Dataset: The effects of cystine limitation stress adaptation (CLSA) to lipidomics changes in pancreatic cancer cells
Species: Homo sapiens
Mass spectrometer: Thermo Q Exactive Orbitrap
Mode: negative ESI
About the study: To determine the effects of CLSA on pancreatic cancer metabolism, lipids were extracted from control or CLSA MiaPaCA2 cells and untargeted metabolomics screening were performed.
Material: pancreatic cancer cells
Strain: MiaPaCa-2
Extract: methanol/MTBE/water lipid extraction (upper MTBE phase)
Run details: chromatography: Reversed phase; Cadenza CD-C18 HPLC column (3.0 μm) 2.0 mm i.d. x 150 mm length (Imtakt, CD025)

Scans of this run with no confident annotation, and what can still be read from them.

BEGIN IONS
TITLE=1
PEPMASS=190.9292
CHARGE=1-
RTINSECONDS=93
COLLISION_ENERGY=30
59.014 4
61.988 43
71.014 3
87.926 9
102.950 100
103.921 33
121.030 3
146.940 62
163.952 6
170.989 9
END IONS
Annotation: Reads as inorganic or metal-containing ion.

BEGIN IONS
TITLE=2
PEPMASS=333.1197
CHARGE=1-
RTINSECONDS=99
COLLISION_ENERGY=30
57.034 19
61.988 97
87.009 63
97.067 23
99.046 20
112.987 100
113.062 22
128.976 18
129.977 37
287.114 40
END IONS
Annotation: Tentative composition C14H21O9-. Another ion of the same compound would help confirm this. The spectrum may be mixed.

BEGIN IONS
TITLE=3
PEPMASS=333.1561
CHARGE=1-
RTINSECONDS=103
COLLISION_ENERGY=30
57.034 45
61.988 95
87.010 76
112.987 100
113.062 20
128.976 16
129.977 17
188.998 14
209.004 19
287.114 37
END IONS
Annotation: Precursor loses C2H6O to 287.114. Small ions: 57.034 C3H5O-. The spectrum may be mixed.

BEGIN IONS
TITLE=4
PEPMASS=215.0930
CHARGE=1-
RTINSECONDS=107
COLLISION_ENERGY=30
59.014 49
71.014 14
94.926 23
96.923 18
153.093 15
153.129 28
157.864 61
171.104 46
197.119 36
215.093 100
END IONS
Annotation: Tentative composition C10H15O5-. The call may need more than this one scan. The spectrum may be mixed.

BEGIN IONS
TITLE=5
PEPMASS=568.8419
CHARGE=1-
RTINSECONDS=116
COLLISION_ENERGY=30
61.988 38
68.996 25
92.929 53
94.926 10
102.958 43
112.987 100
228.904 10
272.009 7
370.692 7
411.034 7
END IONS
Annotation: Reads as inorganic or metal-containing ion.

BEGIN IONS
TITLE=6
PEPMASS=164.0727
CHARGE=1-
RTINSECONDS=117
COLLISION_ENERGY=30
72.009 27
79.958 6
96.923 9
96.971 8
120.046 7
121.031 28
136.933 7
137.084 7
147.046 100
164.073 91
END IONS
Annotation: Precursor loses NH3 to 147.046. Small ions: 72.009 C2H2NO2-.

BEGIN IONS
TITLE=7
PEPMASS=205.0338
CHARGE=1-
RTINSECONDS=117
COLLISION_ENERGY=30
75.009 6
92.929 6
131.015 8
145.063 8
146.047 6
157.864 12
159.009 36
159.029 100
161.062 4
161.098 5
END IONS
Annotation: Precursor loses CH2O2 to 159.029. Small ions: 75.009 C2H3O3-.

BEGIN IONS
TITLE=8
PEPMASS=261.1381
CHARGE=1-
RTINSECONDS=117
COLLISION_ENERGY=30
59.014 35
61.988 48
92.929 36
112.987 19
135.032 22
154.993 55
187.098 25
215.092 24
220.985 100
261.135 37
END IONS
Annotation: Small ions: 59.014 C2H3O2-.

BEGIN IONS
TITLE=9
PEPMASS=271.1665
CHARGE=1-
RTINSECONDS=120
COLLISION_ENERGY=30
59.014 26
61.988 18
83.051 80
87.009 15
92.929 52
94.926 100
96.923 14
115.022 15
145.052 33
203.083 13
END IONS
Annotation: Tentative composition C13H23N2O4-. The call may need more than this one scan. The spectrum may be mixed.

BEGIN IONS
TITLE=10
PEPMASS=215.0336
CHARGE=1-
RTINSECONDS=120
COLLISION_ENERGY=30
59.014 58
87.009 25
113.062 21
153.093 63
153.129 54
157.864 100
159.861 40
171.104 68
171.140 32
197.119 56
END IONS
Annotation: Small ions: 87.009 C3H3O3-, 59.014 C2H3O2-. The spectrum may be mixed.

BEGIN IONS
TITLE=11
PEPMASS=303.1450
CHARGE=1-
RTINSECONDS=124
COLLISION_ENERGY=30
59.014 42 C2H3O2-
61.988 75
87.009 88 C3H3O3-
92.929 100
99.046 44
112.987 49
115.077 63 C6H11O2-
119.948 42
257.140 51 C13H21O5- (CH2O2 lost)
267.846 49
END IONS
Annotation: Tentative composition C14H23O7-.

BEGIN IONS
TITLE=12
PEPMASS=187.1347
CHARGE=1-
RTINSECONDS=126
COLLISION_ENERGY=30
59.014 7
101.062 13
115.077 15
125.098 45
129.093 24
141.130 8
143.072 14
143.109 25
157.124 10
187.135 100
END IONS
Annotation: Precursor loses CH2O to 157.124, CH2O2 to 141.130. Small ions: 59.014 C2H3O2-.

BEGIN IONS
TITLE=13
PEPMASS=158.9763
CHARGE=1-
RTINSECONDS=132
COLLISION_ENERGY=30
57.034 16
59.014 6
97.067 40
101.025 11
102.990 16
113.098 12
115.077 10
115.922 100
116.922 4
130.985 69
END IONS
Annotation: Unknown. The spectrum may be mixed.

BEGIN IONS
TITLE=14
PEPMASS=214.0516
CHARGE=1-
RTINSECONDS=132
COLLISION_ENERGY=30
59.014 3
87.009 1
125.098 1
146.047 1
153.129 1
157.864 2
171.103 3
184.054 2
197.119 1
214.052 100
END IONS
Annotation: Small ions: 59.014 C2H3O2-.

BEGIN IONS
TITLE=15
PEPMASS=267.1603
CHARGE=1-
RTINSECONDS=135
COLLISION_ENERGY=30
61.988 1
92.929 6
101.062 1
112.987 1
221.843 5
223.171 100 C14H23O2- (CO2 lost)
224.174 4
267.160 7 C15H23O4- precursor
END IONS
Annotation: Tentative composition C15H23O4-.

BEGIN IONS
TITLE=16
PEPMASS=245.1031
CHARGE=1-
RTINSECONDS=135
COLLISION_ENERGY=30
57.034 14 C3H5O-
59.014 28 C2H3O2-
71.050 12 C4H7O-
87.009 75 C3H3O3-
129.057 17 C6H9O3-
143.072 14 C7H11O3-
180.990 100
183.103 16 C10H15O3- (CH2O3 lost)
185.082 29 C9H13O4- (C2H4O2 lost)
245.103 39 C11H17O6- precursor
END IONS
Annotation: Composition C11H17O6-; not identified further. The spectrum may be mixed.

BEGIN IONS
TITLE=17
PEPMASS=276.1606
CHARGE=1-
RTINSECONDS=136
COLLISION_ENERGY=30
61.988 7
121.031 19 C7H5O2-
176.109 100 C11H14NO-
192.990 16
214.161 18 C15H20N- (CH2O3 lost)
230.155 11 C15H20NO- (CH2O2 lost)
232.171 19 C15H22NO- (CO2 lost)
248.002 21
262.145 22 C15H20NO3- (CH2 lost)
276.160 22 C16H22NO3- precursor
END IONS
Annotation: Tentative composition C16H22NO3-.

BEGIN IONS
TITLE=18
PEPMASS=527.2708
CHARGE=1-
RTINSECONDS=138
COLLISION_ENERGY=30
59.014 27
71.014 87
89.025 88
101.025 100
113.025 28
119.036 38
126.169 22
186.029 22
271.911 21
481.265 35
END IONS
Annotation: Precursor loses CH2O2 to 481.265. Small ions: 89.025 C3H5O3-, 71.014 C3H3O2-, 59.014 C2H3O2-. Often a marker: 89.025 (lactate); isomers are possible.

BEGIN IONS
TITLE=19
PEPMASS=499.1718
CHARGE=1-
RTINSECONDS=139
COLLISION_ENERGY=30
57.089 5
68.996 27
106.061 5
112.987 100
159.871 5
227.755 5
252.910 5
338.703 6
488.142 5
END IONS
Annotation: Formula candidates: C32H26F3S-, score 0.18.

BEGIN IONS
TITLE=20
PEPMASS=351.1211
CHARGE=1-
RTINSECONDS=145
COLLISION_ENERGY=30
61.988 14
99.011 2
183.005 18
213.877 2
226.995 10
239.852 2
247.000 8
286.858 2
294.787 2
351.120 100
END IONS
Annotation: Formula candidates: C16H19N2O7-, score 0.13.

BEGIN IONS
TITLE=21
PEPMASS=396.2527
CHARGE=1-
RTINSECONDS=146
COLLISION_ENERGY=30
61.988 27
88.899 4
191.947 8
199.171 5 C12H23O2-
218.753 4
336.231 100 C16H35NO4P- (C2H4O2 lost)
362.197 4
END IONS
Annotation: Tentative composition C18H39NO6P-.

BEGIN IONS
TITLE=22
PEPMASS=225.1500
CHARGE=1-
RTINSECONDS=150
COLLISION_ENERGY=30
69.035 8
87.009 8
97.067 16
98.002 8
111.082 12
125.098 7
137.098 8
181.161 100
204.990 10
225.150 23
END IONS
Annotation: Precursor loses CO2 to 181.161. Formula candidates: C13H21O3-, score 0.78. Top candidate: [M-H]- of C13H22O3. Under C13H21O3-: main product ions: 181.161 C12H21O-, 137.098 C9H13O-, 125.098 C8H13O-, 111.082 C7H11O-, 97.067 C6H9O-, 87.009 C3H3O3-, 69.035 C4H5O-.

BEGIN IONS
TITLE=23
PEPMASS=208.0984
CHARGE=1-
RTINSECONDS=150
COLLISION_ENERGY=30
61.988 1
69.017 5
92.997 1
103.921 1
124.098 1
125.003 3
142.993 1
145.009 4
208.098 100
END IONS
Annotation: Tentative composition C11H14NO3-.

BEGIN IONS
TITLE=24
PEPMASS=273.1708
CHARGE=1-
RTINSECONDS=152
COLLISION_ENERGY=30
57.034 3
59.014 8 C2H3O2-
87.009 6 C3H3O3-
99.083 3
145.088 100 C7H13O3-
146.091 2
169.009 2
169.088 4
213.077 13
229.160 2
END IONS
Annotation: Tentative composition C14H25O5-. The call may need more than this one scan.

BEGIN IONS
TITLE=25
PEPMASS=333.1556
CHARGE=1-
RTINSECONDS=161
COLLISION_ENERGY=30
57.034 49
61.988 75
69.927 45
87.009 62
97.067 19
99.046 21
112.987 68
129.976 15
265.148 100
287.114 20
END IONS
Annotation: Small ions: 87.009 C3H3O3-, 57.034 C3H5O-. The spectrum may be mixed.

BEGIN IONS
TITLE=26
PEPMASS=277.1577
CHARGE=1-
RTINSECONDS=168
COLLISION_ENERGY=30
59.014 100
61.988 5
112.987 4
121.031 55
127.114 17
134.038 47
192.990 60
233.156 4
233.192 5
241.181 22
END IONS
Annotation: Precursor loses HCl to 241.181. Small ions: 59.014 C2H3O2-.

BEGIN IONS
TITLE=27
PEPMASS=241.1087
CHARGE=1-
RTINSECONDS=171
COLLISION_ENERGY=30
57.034 23 C3H5O-
59.014 90 C2H3O2-
87.009 63 C3H3O3-
153.093 46 C9H13O2- (C3H4O3 lost)
157.009 36
173.046 52 C7H9O5- (C5H8 lost)
197.119 25 C11H17O3- (CO2 lost)
197.155 100
197.191 22
241.109 91 C12H17O5- precursor
END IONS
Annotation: Tentative composition C12H17O5-. Another ion of the same compound would help confirm this. The spectrum may be mixed.

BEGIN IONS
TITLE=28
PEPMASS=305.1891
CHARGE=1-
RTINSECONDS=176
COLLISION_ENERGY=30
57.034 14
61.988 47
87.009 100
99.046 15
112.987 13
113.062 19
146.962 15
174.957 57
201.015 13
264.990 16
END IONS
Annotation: Tentative composition C16H30ClO3-. Another ion of the same compound would help confirm this.

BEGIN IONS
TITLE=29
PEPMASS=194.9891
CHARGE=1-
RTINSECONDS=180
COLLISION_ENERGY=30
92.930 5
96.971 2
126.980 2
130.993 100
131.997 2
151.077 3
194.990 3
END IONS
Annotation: Formula candidates: C5H8O4PS-, score 0.08.

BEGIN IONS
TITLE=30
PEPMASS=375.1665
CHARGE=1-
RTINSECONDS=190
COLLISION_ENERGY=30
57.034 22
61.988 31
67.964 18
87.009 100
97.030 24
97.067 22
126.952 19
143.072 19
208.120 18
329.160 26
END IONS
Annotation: Precursor loses CH2O2 to 329.160. Small ions: 87.009 C3H3O3-, 57.034 C3H5O-.

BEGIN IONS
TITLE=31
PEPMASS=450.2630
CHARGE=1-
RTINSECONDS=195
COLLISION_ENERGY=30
61.988 7
214.049 3
253.217 100 C16H29O2-
254.221 8
END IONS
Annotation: Ion C21H41NO7P-, likely [M-H]- of C21H42NO7P; structure open. Class: Glycerophospholipids.

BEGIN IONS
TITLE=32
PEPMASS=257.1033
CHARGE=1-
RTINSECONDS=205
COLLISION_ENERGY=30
57.034 18 C3H5O-
59.014 35 C2H3O2-
75.009 100 C2H3O3-
78.959 34
87.009 33 C3H3O3-
155.072 19 C8H11O3-
199.171 40
210.950 21
228.960 18
257.103 49 C12H17O6- precursor
END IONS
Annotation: Tentative composition C12H17O6-. Another ion of the same compound would help confirm this.

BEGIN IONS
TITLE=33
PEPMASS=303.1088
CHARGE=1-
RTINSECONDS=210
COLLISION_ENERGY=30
57.034 29 C3H5O-
59.014 23 C2H3O2-
61.988 26
69.029 91
69.031 55
87.009 100 C3H3O3-
195.103 52 C11H15O3-
199.000 26
257.103 24 C12H17O6- (CH2O2 lost)
303.108 74 C13H19O8- precursor
END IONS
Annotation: Tentative composition C13H19O8-.

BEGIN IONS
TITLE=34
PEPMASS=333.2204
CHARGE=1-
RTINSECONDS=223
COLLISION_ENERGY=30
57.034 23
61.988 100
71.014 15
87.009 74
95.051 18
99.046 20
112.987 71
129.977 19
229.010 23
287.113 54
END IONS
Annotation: Tentative composition C18H34ClO3-. Another ion of the same compound would help confirm this. Some main peaks are unassigned, so the spectrum may be mixed.
